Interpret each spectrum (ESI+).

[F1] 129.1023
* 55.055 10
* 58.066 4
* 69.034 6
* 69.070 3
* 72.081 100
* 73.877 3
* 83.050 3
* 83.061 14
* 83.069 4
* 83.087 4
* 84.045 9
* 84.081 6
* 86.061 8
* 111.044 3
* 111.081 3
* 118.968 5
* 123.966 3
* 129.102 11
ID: Ion C6H13N2O+, likely [M+H]+ of C6H12N2O; structure open. tR 166 s.
Peaks:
  55.055: C4H7+ (loss of C2H6N2O)
  69.034: C4H5O+ (loss of C2H8N2)
  72.081: C4H10N+ (loss of C2H3NO)
  83.061: C4H7N2+ (loss of C2H6O)
  84.045: C4H6NO+ (loss of C2H7N)
  84.081: C5H10N+ (loss of CH3NO)
  86.061: C4H8NO+ (loss of C2H5N)
  129.102: C6H13N2O+ precursor

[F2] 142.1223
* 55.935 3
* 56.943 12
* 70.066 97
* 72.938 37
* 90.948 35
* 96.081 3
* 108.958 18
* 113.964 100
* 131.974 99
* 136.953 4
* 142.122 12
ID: Composition C8H16NO+; not identified further. Much of the strong signal is not assigned to this ion. tR 178 s.

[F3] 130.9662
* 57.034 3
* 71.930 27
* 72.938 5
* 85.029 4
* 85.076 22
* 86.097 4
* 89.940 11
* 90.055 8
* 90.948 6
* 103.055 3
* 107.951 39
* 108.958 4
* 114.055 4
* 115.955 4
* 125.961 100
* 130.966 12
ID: Reads as inorganic or metal-containing ion. tR 189 s.

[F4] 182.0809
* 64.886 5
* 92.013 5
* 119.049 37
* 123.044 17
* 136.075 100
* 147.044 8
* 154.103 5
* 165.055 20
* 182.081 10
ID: [M+H]+ of C9H11NO3, probably Tyrosine, NC(Cc1ccc(O)cc1)C(=O)O. tR 211 s.
Structure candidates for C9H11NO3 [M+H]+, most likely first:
  Tyrosine, NC(Cc1ccc(O)cc1)C(=O)O, p=0.90
  other, p=0.10
Peaks:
  119.049: C8H7O+ (loss of CH5NO2)
  123.044: C7H7O2+ (loss of C2H5NO)
  136.075: C8H10NO+ tyrosine immonium
  147.044: C9H7O2+ (loss of H2O + NH3)
  165.055: C9H9O3+ (loss of NH3)
  182.081: C9H12NO3+ precursor

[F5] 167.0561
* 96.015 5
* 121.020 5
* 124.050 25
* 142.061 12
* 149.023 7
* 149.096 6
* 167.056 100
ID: Ion C6H7N4O2+, likely [M+H]+ of C6H6N4O2; structure open. tR 215 s.
Structure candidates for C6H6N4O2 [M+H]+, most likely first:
  7-methylxanthine, Cn1cnc2nc(O)nc(O)c21, p=0.33
  3-Methylxanthine, Cn1c(=O)[nH]c(=O)c2[nH]cnc21, p=0.06
  1-methyl-7,9-dihydropurine-6,8-dione, Cn1cnc2[nH]c(=O)[nH]c2c1=O, p=0.04
  other, p=0.57
Peaks:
  124.050: C5H6N3O+ (loss of HNCO)
  167.056: C6H7N4O2+ precursor

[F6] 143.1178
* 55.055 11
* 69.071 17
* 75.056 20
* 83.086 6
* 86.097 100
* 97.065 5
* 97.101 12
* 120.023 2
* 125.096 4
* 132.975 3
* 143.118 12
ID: Ion C7H15N2O+, likely [M+H]+ of C7H14N2O; structure open. tR 257 s.
Peaks:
  55.055: C4H7+ (loss of C3H8N2O)
  69.071: C5H9+ (loss of C2H6N2O)
  75.056: C2H7N2O+ (loss of C5H8)
  83.086: C6H11+ (loss of CH4N2O)
  86.097: C5H12N+ (loss of C2H3NO)
  97.065: C6H9O+ (loss of CH6N2)
  143.118: C7H15N2O+ precursor

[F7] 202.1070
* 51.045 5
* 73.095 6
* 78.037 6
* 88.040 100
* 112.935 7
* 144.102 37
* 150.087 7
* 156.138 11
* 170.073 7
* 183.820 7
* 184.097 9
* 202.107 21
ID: Composition C9H16NO4+; not identified further. This scan alone may not settle the call. tR 264 s.
Peaks:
  88.040: C3H6NO2+
  144.102: C7H14NO2+ (loss of C2H2O2)
  184.097: C9H14NO3+ (loss of H2O)
  202.107: C9H16NO4+ precursor

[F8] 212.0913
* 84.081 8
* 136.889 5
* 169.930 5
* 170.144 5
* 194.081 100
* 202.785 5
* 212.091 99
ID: Ion C10H14NO4+, likely [M+H]+ of C10H13NO4; structure open. tR 296 s.
Peaks:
  84.081: C5H10N+
  194.081: C10H12NO3+ (loss of H2O)
  212.091: C10H14NO4+ precursor

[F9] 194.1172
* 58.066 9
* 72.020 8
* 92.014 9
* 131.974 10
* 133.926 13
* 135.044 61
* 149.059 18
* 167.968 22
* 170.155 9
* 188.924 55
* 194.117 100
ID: Composition C11H16NO2+; not identified further. tR 364 s.

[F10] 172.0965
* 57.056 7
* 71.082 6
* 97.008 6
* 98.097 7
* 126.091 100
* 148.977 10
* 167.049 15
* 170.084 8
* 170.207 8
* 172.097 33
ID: Tentatively Levetiracetam acid, CCC(C(=O)O)N1CCCC1=O (C8H13NO3, [M+H]+). Class: Carboxylic acids and derivatives. tR 445 s.
Structure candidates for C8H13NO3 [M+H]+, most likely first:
  Levetiracetam acid, CCC(C(=O)O)N1CCCC1=O, p=0.52
  other, p=0.48
Peaks:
  98.097: C6H12N+ (loss of C2H2O3)
  126.091: C7H12NO+ (loss of CH2O2)
  172.097: C8H14NO3+ precursor

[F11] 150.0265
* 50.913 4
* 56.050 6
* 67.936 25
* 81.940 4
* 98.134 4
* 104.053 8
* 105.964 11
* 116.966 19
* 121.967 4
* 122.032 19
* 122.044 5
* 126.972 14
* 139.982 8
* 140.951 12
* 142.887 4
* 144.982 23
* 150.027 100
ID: Reads as inorganic or metal-containing ion. tR 471 s.

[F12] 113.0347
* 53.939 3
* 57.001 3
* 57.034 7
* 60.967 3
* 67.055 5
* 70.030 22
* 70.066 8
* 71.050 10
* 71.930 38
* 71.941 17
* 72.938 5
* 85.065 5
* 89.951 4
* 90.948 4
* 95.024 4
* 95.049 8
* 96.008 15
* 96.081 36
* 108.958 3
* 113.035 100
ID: Best ion formula, uncertain: C4H5N2O2+. tR 497 s.

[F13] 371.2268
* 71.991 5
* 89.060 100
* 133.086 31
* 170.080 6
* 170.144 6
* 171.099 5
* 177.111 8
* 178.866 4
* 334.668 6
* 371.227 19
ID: Tentatively Octaethylene glycol, OCCOCCOCCOCCOCCOCCOCCOCCO (C16H34O9, [M+H]+). Another ion of the same compound would help confirm this. tR 503 s.
Peaks:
  89.060: C4H9O2+
  133.086: C6H13O3+
  371.227: C16H35O9+ precursor

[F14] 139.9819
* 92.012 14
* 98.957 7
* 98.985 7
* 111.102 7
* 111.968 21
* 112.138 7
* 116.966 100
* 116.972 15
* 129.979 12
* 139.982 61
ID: Reads as inorganic or metal-containing ion. tR 546 s.

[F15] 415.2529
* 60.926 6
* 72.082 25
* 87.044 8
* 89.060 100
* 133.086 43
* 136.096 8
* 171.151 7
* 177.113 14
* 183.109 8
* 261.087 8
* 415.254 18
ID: [M+H]+ of C18H38O10, probably Nonaethylene glycol, OCCOCCOCCOCCOCCOCCOCCOCCOCCO. Class: Organooxygen compounds. tR 547 s.
Structure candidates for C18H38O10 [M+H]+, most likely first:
  Nonaethylene glycol, OCCOCCOCCOCCOCCOCCOCCOCCOCCO, p=0.89
  other, p=0.11
Peaks:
  87.044: C4H7O2+
  89.060: C4H9O2+ from *CCOCCO
  133.086: C6H13O3+ from *CCOCCOCCO
  177.113: C8H17O4+ from *CCOCCOCCOCCO
  415.254: C18H39O10+ precursor

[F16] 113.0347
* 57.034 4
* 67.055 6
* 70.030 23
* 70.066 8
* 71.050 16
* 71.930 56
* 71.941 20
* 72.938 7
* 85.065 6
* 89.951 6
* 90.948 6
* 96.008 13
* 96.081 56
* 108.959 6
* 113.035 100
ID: Best ion formula, uncertain: C4H5N2O2+. tR 577 s.

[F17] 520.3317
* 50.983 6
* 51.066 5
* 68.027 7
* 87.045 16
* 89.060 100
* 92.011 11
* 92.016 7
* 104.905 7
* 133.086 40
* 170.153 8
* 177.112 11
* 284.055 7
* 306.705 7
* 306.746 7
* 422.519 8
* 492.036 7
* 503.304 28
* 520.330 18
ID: Tentatively undecaethylene glycol, OCCOCCOCCOCCOCCOCCOCCOCCOCCOCCOCCO (C22H46O12, [M+NH4]+). Another ion of the same compound would help confirm this. tR 620 s.
Peaks:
  87.045: C4H7O2+
  89.060: C4H9O2+
  133.086: C6H13O3+
  177.112: C8H17O4+
  520.330: C22H50NO12+ precursor

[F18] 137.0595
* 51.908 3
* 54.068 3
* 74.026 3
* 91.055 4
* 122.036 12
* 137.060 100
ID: Ion C8H9O2+, likely [M+H]+ of C8H8O2; structure open. tR 630 s.
Structure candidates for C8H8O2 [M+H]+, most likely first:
  2,7-dimethyl-6-oxabicyclo[3.1.1]hepta-1,3,5(7)-trien-3-ol, Cc1c(O)cc2c(C)c1O2, p=0.07
  4,5-dimethyl-7-oxabicyclo[4.1.0]hepta-1(6),2,4-trien-3-ol, Cc1c(O)cc2c(c1C)O2, p=0.05
  7-methyl-2H-furo[2,3-c]pyran, CC1=C2OCC=C2C=CO1, p=0.05
  other, p=0.83
Peaks:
  91.055: C7H7+ (loss of CH2O2)
  122.036: C7H6O2+•
  137.060: C8H9O2+ precursor

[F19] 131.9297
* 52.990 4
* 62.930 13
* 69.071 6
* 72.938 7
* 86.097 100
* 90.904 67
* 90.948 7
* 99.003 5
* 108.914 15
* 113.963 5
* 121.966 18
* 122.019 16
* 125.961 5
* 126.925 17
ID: Reads as inorganic or metal-containing ion. tR 642 s.

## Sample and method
Acquired on: Q Exactive
Material: sewage sludge
Method: iterative inclusion list acquisition
Dataset: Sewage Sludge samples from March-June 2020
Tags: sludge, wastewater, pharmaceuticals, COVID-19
